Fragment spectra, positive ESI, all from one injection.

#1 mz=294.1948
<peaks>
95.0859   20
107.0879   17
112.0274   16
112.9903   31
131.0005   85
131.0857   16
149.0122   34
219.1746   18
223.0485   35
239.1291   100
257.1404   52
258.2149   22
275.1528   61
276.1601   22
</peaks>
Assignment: Small ions: 131.0857 C10H11+. No formula scored well. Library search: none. tR 9.0 min.

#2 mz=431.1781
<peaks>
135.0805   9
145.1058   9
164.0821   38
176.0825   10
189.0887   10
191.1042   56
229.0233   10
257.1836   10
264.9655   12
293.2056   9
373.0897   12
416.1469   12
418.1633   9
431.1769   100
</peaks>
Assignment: Small ions: 135.0805 C9H11O+. No formula scored well. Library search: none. tR 13.5 min.

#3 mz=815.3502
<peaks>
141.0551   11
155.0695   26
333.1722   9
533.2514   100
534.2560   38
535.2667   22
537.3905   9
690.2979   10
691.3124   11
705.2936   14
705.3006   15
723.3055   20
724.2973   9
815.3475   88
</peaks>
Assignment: Small ions: 155.0695 C8H11O3+. No formula scored well. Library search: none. tR 9.5 min.

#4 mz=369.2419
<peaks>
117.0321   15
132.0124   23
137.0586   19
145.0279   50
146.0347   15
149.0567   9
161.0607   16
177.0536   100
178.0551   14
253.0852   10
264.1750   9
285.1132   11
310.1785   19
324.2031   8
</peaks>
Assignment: Best ion formula, uncertain: C24H33O3+. Confidence 0.89. tR 7.3 min.
Annotated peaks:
  177.0536 C10H9O3+
  146.0347 C9H6O2+•
  145.0279 C9H5O2+
  137.0586 C8H9O2+
  117.0321 C8H5O+

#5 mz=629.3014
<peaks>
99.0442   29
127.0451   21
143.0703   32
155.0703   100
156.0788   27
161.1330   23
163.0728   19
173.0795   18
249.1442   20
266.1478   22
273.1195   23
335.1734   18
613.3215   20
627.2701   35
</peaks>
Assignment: Small ions: 155.0703 C8H11O3+, 143.0703 C7H11O3+, 99.0442 C5H7O2+. No formula scored well. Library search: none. tR 9.2 min.

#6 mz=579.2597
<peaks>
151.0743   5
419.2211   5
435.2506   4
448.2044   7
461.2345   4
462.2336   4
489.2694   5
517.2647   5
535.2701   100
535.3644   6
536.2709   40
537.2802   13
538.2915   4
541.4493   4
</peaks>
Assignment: Best ion formula, uncertain: C34H35N4O5+. Class: Tetrapyrroles and derivatives. Confidence 0.68. tR 11.0 min.
Annotated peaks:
  535.2701 C33H35N4O3+ (CO2 lost)
  151.0743 C9H11O2+
Candidates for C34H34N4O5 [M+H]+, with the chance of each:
  C=Cc1c(C)c2[nH]c1=Cc1[nH]c(c(CC)c1C)C=c1[nH]c3c(c1C)C(=O)C(C(=O)O)C=3c1[nH]c(c(C)c1CCC(=O)O)C=2: 40%
  something else: 60%

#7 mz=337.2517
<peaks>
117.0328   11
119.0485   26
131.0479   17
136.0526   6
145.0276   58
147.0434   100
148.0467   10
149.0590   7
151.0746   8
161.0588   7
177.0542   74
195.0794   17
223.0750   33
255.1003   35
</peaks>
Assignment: Best ion formula, uncertain: C24H33O+. May be an in-source fragment. Some main peaks are unassigned, so the spectrum may be mixed. tR 7.8 min.

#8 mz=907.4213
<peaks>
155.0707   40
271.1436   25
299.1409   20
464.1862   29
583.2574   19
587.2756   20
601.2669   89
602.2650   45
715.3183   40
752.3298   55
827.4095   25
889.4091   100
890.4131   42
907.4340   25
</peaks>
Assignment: Neutral losses: H2O to 889.4091. No formula scored well. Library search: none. tR 9.9 min.

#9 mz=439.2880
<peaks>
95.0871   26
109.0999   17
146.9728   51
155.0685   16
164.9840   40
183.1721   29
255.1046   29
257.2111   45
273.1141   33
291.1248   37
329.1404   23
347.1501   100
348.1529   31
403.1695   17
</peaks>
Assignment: Small ions: 109.0999 C8H13+. No formula scored well. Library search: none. tR 9.0 min.

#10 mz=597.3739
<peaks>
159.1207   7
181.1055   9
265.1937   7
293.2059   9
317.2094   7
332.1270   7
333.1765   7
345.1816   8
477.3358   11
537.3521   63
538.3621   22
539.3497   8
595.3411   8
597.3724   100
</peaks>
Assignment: Best ion formula, uncertain: C34H54NaO7+. Confidence 0.54. tR 9.5 min.
Annotated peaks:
  597.3724 C34H54NaO7+ (precursor)
  537.3521 C32H50NaO5+ (C2H4O2 lost)
  477.3358 C32H45O3+
  317.2094 C20H29O3+
  293.2059 C16H30NaO3+
  265.1937 C20H25+
  181.1055 C7H17O5+

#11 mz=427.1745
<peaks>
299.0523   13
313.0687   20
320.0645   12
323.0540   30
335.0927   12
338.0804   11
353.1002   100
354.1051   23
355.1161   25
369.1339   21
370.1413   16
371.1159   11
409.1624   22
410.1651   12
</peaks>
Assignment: C24H27O7+; most likely C24H26O7 as [M+H]+. No structure assigned. This scan alone may not settle the call. Confidence 0.85. tR 9.6 min.
Annotated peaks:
  409.1624 C24H25O6+ (H2O lost)
  355.1161 C20H19O6+ (C4H8O lost)
  353.1002 C20H17O6+ (C4H10O lost)
  313.0687 C17H13O6+
  299.0523 C16H11O6+
Candidates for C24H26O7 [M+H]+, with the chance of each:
  COc1c(O)cc2oc3cc(O)c(C=CC(C)(C)O)c(O)c3c(=O)c2c1CC=C(C)C: 8%
  C=CC(C)(C)c1c(OC)cc(O)c2c(=O)c3c(CC(O)C(=C)C)c(O)c(O)cc3oc12: 3%
  COc1c(O)cc2oc3cc4c(c(O)c3c(=O)c2c1CC=C(C)C)CC(O)C(C)(C)O4: 3%
  something else: 86%

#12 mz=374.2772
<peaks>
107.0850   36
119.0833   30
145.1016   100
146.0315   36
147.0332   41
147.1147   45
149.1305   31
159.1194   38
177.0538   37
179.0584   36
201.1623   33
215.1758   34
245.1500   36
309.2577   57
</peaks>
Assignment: Small ions: 107.0850 C8H11+. No formula scored well. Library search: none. tR 7.9 min.

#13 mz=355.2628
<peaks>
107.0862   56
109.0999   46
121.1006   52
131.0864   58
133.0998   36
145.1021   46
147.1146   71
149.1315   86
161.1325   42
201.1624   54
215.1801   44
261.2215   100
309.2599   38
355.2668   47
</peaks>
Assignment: Ion formula C24H35O2+; adduct and structure open. tR 10.4 min.

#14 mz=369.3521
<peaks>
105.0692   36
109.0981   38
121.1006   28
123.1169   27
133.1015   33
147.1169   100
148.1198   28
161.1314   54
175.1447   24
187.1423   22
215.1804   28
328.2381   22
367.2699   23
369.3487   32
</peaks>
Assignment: Best ion formula, uncertain: C27H45+. Some main peaks are unassigned, so the spectrum may be mixed. tR 15.0 min.

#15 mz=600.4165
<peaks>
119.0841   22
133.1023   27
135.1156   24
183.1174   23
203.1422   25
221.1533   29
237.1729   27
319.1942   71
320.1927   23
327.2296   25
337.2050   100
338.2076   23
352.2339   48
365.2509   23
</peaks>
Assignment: Small ions: 135.1156 C10H15+. No formula scored well. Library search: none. tR 11.8 min.

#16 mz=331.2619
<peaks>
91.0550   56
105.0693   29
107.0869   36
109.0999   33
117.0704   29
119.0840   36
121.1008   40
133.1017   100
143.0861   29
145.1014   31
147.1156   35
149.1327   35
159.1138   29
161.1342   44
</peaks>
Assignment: Small ions: 147.1156 C11H15+, 121.1008 C9H13+, 109.0999 C8H13+, 105.0693 C8H9+. No formula scored well. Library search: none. tR 11.9 min.

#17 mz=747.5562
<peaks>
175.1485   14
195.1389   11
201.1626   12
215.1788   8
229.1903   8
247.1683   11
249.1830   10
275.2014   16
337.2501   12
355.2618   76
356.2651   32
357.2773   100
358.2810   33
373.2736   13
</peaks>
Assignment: [M+H-2H2O]+ of C48H78O8; a weak lead is CC(CCC(=O)O)C1CCC2C3C(O)CC4CC(OC(=O)CCC(C)C5CCC6C7C(O)CC8CC(O)CCC8(C)C7CC(O)C56C)CCC4(C)C3CCC12C or something close to it. Class: Steroids and steroid derivatives. Confidence 0.50. tR 11.0 min.
Annotated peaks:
  373.2736 C24H37O3+
  357.2773 C24H37O2+
  355.2618 C24H35O2+
  337.2501 C24H33O+
  249.1830 C16H25O2+
  247.1683 C16H23O2+
  215.1788 C16H23+
  201.1626 C15H21+

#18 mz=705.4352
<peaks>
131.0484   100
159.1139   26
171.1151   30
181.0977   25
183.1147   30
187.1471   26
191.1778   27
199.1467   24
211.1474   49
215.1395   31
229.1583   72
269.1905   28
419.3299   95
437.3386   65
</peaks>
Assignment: No formula scored well. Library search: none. tR 12.2 min.

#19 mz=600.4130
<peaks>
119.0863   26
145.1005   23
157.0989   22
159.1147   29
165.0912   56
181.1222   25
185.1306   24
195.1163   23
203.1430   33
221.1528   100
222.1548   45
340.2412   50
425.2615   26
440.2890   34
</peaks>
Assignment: Small ions: 145.1005 C11H13+. No formula scored well. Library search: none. tR 12.6 min.

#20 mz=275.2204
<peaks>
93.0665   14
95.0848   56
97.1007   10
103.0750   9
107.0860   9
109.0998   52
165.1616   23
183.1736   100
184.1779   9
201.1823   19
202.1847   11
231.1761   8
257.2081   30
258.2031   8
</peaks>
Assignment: Neutral losses: H2O to 257.2081. Small ions: 103.0750 C5H11O2+, 97.1007 C7H13+. No formula scored well. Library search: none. tR 9.0 min.

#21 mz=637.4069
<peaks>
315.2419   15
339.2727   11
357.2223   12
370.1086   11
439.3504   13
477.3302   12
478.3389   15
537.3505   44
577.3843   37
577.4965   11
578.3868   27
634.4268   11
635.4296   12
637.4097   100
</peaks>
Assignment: Neutral losses: C2H4O2 to 577.3843. No formula scored well. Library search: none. tR 10.9 min.

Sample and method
The study covers: Homo sapiens, Rattus norvegicus
MS platform: maXis
Preparation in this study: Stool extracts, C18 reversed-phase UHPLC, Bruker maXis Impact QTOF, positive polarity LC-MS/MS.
Run details: method: C18 RP-UHPLC, positive mode, Bruker maXis Impact; material: stool
Data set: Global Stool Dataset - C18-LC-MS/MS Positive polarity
